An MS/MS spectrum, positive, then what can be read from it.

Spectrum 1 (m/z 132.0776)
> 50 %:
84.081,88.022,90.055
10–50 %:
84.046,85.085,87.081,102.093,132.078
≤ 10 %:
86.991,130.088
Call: Tentative composition C4H10N3O2+. This scan alone may not settle the call. Some main peaks are unassigned, so the spectrum may be mixed. Observed at 0.6 min.

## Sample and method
Organism: Kyphosus
Instrument: maXis
Extract: 50% MeOH/H2O
Method: polar C18, ESI positive, DDA, maXis HD
Material: gut digesta
Gut section: pyloric caeca
Dataset: Fishgut Samples from Kona June 2019
